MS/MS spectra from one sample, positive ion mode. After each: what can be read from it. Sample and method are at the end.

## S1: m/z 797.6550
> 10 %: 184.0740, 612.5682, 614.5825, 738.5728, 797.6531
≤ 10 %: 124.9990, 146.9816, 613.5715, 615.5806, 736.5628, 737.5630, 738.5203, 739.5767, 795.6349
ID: Ion formula probably C44H91N2NaO6P+. Eluted at 9.3 min.
Peak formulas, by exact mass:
- 146.9816 = C2H5NaO4P+
- 614.5825 = C39H77NNaO2+ loss of C5H14NO4P
- 738.5728 = C41H82NNaO6P+ loss of C3H9N
- 797.6531 = precursor

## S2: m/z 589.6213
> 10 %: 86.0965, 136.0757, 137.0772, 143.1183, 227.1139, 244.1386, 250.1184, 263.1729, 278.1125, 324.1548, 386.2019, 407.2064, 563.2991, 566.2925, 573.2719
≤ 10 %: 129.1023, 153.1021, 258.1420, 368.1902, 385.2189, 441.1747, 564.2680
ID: Small ions: 143.1183 C7H15N2O+, 129.1023 C6H13N2O+, 86.0965 C5H12N+. Eluted at 3.5 min.

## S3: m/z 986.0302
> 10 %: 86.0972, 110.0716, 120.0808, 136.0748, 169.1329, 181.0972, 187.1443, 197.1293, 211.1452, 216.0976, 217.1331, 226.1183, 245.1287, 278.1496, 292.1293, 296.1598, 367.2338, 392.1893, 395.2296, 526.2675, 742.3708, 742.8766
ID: Small ions: 120.0808 C8H10N+, 86.0972 C5H12N+. Eluted at 5.3 min.

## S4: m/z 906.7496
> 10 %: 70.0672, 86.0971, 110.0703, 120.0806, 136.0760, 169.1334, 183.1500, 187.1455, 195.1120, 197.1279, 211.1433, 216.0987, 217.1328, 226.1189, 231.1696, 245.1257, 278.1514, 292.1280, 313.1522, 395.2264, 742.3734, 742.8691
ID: Small ions: 136.0760 C8H10NO+, 120.0806 C8H10N+, 110.0703 C5H8N3+, 86.0971 C5H12N+. Eluted at 5.3 min.

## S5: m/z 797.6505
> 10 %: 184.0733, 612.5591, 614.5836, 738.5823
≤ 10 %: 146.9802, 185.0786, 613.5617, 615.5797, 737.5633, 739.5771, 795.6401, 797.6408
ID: Ion formula probably C44H91N2NaO6P+. Eluted at 9.8 min.

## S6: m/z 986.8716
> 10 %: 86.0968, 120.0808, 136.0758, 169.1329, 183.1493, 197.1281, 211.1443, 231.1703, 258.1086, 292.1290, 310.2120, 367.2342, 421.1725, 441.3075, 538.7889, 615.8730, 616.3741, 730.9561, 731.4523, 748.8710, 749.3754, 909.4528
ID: Small ions: 136.0758 C8H10NO+, 120.0808 C8H10N+, 86.0968 C5H12N+. Eluted at 5.4 min.

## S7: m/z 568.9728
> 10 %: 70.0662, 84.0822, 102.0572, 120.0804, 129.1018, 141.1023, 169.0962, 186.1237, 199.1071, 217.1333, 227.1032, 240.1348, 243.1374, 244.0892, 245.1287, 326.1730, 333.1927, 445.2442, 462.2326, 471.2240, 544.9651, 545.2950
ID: Small ions: 141.1023 C7H13N2O+, 120.0804 C8H10N+. Eluted at 4.1 min.

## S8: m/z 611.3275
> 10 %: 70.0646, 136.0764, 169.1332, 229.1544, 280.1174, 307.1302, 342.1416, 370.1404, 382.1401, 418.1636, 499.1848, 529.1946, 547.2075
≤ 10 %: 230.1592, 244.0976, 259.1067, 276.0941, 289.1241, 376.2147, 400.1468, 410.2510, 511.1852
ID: Small ions: 136.0764 C8H10NO+, 70.0646 C4H8N+. Eluted at 4.5 min.

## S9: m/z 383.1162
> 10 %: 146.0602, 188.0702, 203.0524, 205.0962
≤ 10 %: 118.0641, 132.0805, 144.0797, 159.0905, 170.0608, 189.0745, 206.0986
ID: Ion formula probably C12H24NaO12+. This ion alone may not settle the call. Much of the strong signal is not assigned to this ion. Eluted at 0.8 min.

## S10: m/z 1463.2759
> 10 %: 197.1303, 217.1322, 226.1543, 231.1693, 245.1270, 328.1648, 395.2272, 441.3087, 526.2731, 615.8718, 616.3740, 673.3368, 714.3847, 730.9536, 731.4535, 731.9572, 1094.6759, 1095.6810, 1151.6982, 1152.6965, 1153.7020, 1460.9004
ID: No annotation. Eluted at 5.4 min.

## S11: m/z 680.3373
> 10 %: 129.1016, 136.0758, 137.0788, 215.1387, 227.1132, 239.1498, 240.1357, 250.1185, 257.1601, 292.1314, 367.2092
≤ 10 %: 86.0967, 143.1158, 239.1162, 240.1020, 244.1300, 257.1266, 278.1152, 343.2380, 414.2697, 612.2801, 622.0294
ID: Small ions: 136.0758 C8H10NO+, 86.0967 C5H12N+. Eluted at 3.7 min.

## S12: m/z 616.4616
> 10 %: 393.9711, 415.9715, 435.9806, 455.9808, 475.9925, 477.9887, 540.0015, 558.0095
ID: Ion formula probably C30H66NO11+. This scan alone may not settle the call. Much of the strong signal is not assigned to this ion. Eluted at 7.1 min.

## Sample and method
Source given for the study: food metagenome
Instrument: maXis
Preparation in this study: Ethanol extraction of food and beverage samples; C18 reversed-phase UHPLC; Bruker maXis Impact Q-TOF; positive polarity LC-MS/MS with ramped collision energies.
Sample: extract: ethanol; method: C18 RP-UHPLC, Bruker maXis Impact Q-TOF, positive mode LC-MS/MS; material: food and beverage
Study: Global Foodomics dataset 3500
Keywords: food
